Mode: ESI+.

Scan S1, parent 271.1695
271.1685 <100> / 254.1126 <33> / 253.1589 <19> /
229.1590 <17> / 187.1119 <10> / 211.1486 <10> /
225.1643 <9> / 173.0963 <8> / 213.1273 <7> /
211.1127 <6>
Losses from the precursor: H2O to 253.1589, C2H2O to 229.1590, CH2O2 to 225.1643, C2H4O2 to 211.1486. Composition C18H23O2+; not identified further. Retention time: 10.1 min.

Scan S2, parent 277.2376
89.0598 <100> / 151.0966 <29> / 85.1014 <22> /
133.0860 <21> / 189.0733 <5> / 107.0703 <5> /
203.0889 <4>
Fragment formulas: 151.0966 C6H15O4+, 85.1014 C6H13+. [M+H]+ of C15H32O4, probably 2-[2-(2-nonoxyethoxy)ethoxy]ethanol, CCCCCCCCCOCCOCCOCCO. Class: Organooxygen compounds. Retention time: 10.1 min.
Possible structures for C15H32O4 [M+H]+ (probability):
2-[2-(2-nonoxyethoxy)ethoxy]ethanol, CCCCCCCCCOCCOCCOCCO 0.74
2-[2-[2-(2-methyloctoxy)ethoxy]ethoxy]ethanol, CCCCCCC(C)COCCOCCOCCO 0.03
other 0.23

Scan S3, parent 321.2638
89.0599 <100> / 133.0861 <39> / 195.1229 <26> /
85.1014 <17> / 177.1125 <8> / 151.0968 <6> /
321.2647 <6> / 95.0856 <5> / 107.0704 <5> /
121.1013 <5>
[M+H]+ of C17H36O5; a weak lead is 2-[2-[2-(2-nonoxyethoxy)ethoxy]ethoxy]ethanol, CCCCCCCCCOCCOCCOCCOCCO or something close to it. Class: Organooxygen compounds. Retention time: 10.1 min.
Possible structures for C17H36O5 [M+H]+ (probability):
2-[2-[2-(2-nonoxyethoxy)ethoxy]ethoxy]ethanol, CCCCCCCCCOCCOCCOCCOCCO 0.20
other 0.80

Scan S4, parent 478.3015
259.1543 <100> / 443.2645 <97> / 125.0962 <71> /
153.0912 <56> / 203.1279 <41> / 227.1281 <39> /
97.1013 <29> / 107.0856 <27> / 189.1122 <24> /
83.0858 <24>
Losses from the precursor: H2O + NH3 to 443.2645. Fragments: 443.2645 C23H39O8+, 259.1543 C13H23O5+. Best ion formula, uncertain: C23H44NO9+. Retention time: 10.1 min.

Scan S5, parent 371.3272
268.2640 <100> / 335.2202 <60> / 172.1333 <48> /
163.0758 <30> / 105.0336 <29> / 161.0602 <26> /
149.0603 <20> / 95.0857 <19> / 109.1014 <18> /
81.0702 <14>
Best ion formula, uncertain: C21H43N2O3+. A better scan would help confirm this. Retention time: 10.1 min.

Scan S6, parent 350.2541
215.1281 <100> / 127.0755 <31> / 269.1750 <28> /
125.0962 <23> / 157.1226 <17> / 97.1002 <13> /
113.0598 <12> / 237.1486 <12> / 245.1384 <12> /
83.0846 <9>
Fragment formulas: 269.1750 C15H25O4+, 237.1486 C14H21O3+, 157.1226 C9H17O2+, 127.0755 C7H11O2+, 125.0962 C8H13O+, 113.0598 C6H9O2+. Likely formula C17H32O6 ([M+NH4]+, ion C17H36NO6+). Retention time: 10.1 min.

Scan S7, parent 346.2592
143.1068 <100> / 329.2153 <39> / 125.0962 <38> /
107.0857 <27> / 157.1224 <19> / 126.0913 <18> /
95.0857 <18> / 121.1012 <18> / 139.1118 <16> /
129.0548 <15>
Fragment formulas: 143.1068 C8H15O2+, 125.0962 C8H13O+. Likely formula C18H32O5 ([M+NH4]+, ion C18H36NO5+). Retention time: 10.1 min.

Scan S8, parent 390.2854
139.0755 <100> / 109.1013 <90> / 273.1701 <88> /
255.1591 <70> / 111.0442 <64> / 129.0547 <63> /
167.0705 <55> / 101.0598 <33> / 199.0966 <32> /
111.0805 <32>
Fragment formulas: 139.0755 C8H11O2+, 109.1013 C8H13+. Best ion formula, uncertain: C20H40NO6+. Retention time: 10.1 min.

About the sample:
Source given for the study: environmental samples
Instrument: Q Exactive
Material: reef water dissolved organic matter
Setting: coral reef
Title: Moorea2021 Diel PearlJam Recharge
Keywords: Coral reefs, DOM
Accession: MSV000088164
